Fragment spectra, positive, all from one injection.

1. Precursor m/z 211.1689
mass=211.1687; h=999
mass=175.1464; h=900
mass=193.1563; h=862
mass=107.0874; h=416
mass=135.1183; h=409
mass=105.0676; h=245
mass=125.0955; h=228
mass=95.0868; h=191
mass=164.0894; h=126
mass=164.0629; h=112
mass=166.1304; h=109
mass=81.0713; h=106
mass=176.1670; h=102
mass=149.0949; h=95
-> Composition C13H23O2+; not identified further. Retention time: 3.2 min.

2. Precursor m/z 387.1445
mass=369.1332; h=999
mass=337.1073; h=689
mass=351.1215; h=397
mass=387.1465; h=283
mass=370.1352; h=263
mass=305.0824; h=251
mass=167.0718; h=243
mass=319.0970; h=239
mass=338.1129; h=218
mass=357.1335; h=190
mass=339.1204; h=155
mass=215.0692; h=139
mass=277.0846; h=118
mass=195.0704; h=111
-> C21H23O7+; most likely C21H22O7 as [M+H]+. No structure assigned. Estimated probability 0.84. Retention time: 3.5 min.
Peaks: 387.1465: precursor; 369.1332: C21H21O6+; 357.1335: C20H21O6+; 351.1215: C21H19O5+; 337.1073: C20H17O5+; 319.0970: C20H15O4+; 277.0846: C18H13O3+; 215.0692: C13H11O3+
Candidates for C21H22O7 [M+H]+, with the chance of each: COc1cc(C2Oc3c(OC)cc(C=CC=O)cc3C2CO)cc(OC)c1O: 0.35; something else: 0.65

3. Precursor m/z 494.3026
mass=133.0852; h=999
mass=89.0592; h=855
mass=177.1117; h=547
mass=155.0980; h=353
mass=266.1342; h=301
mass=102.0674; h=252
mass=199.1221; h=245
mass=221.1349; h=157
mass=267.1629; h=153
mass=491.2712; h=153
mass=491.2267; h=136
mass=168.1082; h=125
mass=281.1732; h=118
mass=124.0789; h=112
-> Small ions: 89.0592 C4H9O2+. Possible markers: 89.0592 (polyethylene glycol unit). No confident formula. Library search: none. Retention time: 3.3 min.

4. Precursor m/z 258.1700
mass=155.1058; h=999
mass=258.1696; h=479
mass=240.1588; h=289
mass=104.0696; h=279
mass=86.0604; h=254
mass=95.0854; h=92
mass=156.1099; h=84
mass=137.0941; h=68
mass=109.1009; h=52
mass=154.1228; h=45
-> C13H24NO4+; most likely C13H23NO4 as [M+H]+. No structure assigned. Estimated probability 0.87. Retention time: 3.3 min.
Peaks: 258.1696: precursor; 240.1588: C13H22NO3+; 155.1058: C9H15O2+; 154.1228: C9H16NO+; 109.1009: C8H13+; 104.0696: C4H10NO2+; 95.0854: C7H11+; 86.0604: C4H8NO+

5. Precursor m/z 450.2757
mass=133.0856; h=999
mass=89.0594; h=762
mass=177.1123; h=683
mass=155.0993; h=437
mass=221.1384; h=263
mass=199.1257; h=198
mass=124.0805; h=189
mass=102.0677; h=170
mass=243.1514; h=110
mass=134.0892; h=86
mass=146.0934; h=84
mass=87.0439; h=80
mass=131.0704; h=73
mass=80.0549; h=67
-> Small ions: 131.0704 C6H11O3+, 89.0594 C4H9O2+, 87.0439 C4H7O2+. Possible markers: 89.0594 (polyethylene glycol unit). No confident formula. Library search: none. Retention time: 3.2 min.

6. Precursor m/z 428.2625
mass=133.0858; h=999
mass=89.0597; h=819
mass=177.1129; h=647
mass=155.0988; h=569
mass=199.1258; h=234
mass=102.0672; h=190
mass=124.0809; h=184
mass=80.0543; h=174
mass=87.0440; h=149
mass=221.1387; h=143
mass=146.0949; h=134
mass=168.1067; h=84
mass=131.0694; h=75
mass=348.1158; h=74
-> Best ion formula, uncertain: C22H38NO7+. A better scan would help confirm this. Estimated probability 0.81. Retention time: 3.2 min.
Peaks: 221.1387: C10H21O5+; 177.1129: C8H17O4+; 133.0858: C6H13O3+; 131.0694: C6H11O3+; 89.0597: C4H9O2+; 87.0440: C4H7O2+

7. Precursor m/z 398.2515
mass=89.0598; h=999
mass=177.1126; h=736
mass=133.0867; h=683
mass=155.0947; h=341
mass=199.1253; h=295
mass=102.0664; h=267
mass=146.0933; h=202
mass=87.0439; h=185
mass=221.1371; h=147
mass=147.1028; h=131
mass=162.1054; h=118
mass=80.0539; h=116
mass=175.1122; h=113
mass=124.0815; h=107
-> Best ion formula, uncertain: C21H36NO6+. A better scan would help confirm this. Estimated probability 0.77. Retention time: 3.3 min.
Peaks: 175.1122: C12H15O+; 87.0439: C4H7O2+

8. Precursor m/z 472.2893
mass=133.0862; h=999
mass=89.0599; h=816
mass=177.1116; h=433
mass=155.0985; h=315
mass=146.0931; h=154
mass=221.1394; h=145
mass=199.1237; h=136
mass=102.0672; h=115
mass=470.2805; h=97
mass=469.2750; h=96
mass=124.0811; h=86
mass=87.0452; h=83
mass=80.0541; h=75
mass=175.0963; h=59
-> Best ion formula, uncertain: C24H42NO8+. A better scan would help confirm this. Estimated probability 0.77. Retention time: 3.3 min.
Peaks: 177.1116: C8H17O4+; 175.0963: C8H15O4+; 133.0862: C6H13O3+; 89.0599: C4H9O2+

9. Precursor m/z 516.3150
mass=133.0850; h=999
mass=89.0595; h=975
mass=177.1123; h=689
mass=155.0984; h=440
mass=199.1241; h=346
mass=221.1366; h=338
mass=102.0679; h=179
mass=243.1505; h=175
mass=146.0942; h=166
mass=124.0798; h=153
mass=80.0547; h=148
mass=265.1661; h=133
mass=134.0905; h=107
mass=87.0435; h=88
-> Best ion formula, uncertain: C26H46NO9+. A better scan would help confirm this. Estimated probability 0.77. Retention time: 3.4 min.
Peaks: 265.1661: C15H23NO3+•; 177.1123: C8H17O4+; 133.0850: C6H13O3+; 89.0595: C4H9O2+; 87.0435: C4H7O2+

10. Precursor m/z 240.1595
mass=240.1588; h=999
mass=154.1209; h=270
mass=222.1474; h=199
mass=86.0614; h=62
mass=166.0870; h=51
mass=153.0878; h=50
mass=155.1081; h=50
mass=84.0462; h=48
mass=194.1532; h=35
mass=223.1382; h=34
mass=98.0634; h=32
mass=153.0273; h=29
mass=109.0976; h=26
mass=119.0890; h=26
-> Composition C13H22NO3+; not identified further. Retention time: 3.3 min.

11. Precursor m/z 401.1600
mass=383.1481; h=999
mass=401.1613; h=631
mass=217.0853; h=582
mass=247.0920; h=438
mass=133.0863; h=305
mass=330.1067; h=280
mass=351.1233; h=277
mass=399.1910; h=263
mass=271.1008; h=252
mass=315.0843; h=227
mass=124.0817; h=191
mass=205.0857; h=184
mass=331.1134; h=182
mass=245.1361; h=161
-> Composition C22H25O7+; not identified further. Retention time: 3.5 min.

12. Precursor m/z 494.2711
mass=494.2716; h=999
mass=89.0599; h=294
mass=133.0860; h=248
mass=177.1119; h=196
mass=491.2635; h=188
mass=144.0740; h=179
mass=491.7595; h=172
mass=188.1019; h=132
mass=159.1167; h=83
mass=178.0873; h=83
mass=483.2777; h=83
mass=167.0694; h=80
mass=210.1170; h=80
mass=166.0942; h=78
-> Best ion formula, uncertain: C24H41NNaO8+. Another ion of the same compound would help confirm this. Retention time: 3.3 min.

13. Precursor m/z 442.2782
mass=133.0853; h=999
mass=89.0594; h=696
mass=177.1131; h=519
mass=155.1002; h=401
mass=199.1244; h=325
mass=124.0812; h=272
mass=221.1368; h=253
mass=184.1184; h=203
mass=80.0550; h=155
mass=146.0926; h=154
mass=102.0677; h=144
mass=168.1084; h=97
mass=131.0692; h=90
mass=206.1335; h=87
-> Best ion formula, uncertain: C23H40NO7+. A better scan would help confirm this. Retention time: 3.4 min.

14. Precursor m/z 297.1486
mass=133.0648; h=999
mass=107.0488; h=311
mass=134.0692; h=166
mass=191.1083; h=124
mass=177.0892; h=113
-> C19H21O3+; most likely C19H20O3 as [M+H]+. No structure assigned. A better scan would help confirm this. Estimated probability 0.76. Retention time: 3.5 min.
Peaks: 133.0648: C9H9O+; 107.0488: C7H7O+

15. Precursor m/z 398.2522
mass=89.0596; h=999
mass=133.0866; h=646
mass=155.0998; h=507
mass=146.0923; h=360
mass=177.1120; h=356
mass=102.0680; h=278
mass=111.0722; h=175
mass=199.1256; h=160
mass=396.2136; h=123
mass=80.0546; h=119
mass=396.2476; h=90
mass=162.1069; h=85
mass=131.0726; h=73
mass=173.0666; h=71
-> Best ion formula, uncertain: C21H36NO6+. A better scan would help confirm this. Estimated probability 0.78. Retention time: 3.4 min.

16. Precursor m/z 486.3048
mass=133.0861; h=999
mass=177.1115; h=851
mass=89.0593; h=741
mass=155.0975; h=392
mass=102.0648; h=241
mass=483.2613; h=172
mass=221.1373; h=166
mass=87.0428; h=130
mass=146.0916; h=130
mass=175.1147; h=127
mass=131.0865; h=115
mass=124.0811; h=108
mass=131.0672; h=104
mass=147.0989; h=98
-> Best ion formula, uncertain: C25H44NO8+. A better scan would help confirm this. Estimated probability 0.88. Retention time: 3.5 min.
Peaks: 221.1373: C10H21O5+; 177.1115: C8H17O4+; 133.0861: C6H13O3+; 89.0593: C4H9O2+

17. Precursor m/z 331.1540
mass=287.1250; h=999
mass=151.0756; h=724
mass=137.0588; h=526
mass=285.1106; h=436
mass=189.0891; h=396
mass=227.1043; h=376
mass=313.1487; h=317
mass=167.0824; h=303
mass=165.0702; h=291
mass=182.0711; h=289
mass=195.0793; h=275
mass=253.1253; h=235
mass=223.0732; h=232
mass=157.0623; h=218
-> Composition C19H23O5+; not identified further. Retention time: 3.3 min.

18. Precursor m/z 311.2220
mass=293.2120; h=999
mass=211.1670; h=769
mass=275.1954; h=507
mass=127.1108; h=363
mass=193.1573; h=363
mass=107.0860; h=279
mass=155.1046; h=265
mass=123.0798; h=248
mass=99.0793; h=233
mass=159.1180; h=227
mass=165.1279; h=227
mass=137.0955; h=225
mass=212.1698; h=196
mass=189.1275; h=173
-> Composition C18H31O4+; not identified further. A better scan would help confirm this. Retention time: 3.6 min.

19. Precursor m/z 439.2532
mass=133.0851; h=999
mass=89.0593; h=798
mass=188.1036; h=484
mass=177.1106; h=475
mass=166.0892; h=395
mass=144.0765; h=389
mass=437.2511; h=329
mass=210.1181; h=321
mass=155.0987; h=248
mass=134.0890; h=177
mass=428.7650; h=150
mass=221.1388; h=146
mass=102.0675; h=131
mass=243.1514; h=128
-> Small ions: 144.0765 C5H10N3O2+, 89.0593 C4H9O2+. Possible markers: 89.0593 (polyethylene glycol unit). No confident formula. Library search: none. Retention time: 3.2 min.

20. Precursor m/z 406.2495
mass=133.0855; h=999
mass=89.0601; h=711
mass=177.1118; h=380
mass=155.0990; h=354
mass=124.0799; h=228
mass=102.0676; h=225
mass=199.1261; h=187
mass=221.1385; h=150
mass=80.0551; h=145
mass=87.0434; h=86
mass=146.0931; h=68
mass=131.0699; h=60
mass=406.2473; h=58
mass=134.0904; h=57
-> Small ions: 89.0601 C4H9O2+, 87.0434 C4H7O2+. Possible markers: 89.0601 (polyethylene glycol unit). No confident formula. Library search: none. Retention time: 3.1 min.

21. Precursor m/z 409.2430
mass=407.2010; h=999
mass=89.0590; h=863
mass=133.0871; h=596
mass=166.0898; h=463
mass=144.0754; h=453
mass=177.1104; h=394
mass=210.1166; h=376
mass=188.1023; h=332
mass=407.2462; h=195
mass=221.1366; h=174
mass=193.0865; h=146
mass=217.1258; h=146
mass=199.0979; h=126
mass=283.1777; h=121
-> Best ion formula, uncertain: C19H37O9+. Much of the strong signal is not assigned to this ion. Retention time: 3.4 min.

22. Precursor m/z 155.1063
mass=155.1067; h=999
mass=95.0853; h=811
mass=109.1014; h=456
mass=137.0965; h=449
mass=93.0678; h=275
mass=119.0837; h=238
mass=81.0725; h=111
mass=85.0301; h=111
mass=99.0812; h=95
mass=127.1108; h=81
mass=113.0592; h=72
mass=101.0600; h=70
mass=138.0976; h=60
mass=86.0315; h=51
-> C9H15O2+; most likely C9H14O2 as [M+H]+. No structure assigned. Estimated probability 0.89. Retention time: 3.6 min.
Peaks: 155.1067: precursor; 137.0965: C9H13O+; 127.1108: C8H15O+; 113.0592: C6H9O2+; 109.1014: C8H13+; 101.0600: C5H9O2+; 99.0812: C6H11O+; 95.0853: C7H11+
Candidates for C9H14O2 [M+H]+, with the chance of each: 5-pent-1-enyloxolan-2-one, CCCC=CC1CCC(=O)O1: 0.14; 5-(3-methylbut-1-enyl)oxolan-2-one, CC(C)C=CC1CCC(=O)O1: 0.04; something else: 0.82

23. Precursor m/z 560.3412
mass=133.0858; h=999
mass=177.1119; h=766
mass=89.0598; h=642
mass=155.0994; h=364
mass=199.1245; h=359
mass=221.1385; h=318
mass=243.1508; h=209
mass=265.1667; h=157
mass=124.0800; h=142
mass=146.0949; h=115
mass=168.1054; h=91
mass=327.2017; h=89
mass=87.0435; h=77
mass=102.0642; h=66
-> Best ion formula, uncertain: C28H50NO10+. A better scan would help confirm this. Estimated probability 0.87. Retention time: 3.4 min.
Peaks: 327.2017: C14H31O8+; 265.1667: C15H23NO3+•; 221.1385: C10H21O5+; 177.1119: C8H17O4+; 133.0858: C6H13O3+; 89.0598: C4H9O2+; 87.0435: C4H7O2+

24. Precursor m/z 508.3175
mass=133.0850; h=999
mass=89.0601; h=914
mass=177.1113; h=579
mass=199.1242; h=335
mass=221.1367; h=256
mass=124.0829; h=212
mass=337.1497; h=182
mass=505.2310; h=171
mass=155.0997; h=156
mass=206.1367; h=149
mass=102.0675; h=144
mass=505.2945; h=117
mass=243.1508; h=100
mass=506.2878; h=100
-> Small ions: 89.0601 C4H9O2+. Possible markers: 89.0601 (polyethylene glycol unit). No confident formula. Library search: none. Retention time: 3.6 min.

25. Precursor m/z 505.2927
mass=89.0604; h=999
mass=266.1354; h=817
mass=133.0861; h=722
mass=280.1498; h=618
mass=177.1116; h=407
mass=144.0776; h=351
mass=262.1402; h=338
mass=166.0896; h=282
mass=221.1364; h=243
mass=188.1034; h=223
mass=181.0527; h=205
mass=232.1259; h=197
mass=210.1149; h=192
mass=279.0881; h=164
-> Small ions: 133.0861 C6H13O3+, 89.0604 C4H9O2+. Possible markers: 133.0861 (polyethylene glycol unit), 89.0604 (polyethylene glycol unit). No confident formula. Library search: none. Retention time: 3.3 min.

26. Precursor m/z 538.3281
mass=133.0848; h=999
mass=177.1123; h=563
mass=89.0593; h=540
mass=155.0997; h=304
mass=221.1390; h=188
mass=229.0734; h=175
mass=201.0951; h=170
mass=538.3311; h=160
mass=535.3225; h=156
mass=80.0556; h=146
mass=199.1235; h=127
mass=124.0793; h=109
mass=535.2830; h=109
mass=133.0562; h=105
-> Small ions: 89.0593 C4H9O2+. Possible markers: 89.0593 (polyethylene glycol unit). No confident formula. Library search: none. Retention time: 3.4 min.

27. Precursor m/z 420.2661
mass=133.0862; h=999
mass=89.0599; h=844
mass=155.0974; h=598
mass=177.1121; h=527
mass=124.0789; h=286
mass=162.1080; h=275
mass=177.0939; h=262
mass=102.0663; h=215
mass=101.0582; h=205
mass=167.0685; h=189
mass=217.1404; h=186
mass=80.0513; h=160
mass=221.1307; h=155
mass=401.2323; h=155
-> Small ions: 133.0862 C6H13O3+, 89.0599 C4H9O2+. Possible markers: 133.0862 (polyethylene glycol unit), 89.0599 (polyethylene glycol unit). No confident formula. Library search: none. Retention time: 3.4 min.

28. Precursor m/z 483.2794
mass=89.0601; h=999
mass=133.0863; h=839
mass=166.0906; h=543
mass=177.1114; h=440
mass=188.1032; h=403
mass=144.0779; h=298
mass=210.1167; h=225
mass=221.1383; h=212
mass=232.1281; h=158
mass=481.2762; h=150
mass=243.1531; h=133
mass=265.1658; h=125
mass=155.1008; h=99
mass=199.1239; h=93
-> Small ions: 133.0863 C6H13O3+, 89.0601 C4H9O2+. Possible markers: 133.0863 (polyethylene glycol unit), 89.0601 (polyethylene glycol unit). No confident formula. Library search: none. Retention time: 3.3 min.

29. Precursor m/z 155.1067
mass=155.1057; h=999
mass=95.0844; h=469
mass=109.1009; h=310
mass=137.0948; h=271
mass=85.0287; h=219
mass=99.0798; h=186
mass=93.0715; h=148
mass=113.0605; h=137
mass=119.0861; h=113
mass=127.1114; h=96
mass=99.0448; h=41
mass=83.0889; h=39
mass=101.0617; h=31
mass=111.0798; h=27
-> C9H15O2+; most likely C9H14O2 as [M+H]+. No structure assigned. A better scan would help confirm this. Estimated probability 0.92. Retention time: 3.6 min.
Peaks: 155.1057: precursor; 127.1114: C8H15O+; 119.0861: C9H11+; 113.0605: C6H9O2+; 111.0798: C7H11O+; 109.1009: C8H13+; 99.0798: C6H11O+; 99.0448: C5H7O2+; 85.0287: C4H5O2+
Candidates for C9H14O2 [M+H]+, with the chance of each: Octahydrocoumarin, trans-(-)-, O=C1CCC2CCCCC2O1: 0.30; 5-pent-1-enyloxolan-2-one, CCCC=CC1CCC(=O)O1: 0.16; 5-(3-methylbut-1-enyl)oxolan-2-one, CC(C)C=CC1CCC(=O)O1: 0.04; 5-(2,2-dimethylcyclopropyl)oxolan-2-one, CC1(C)CC1C1CCC(=O)O1: 0.03; something else: 0.47
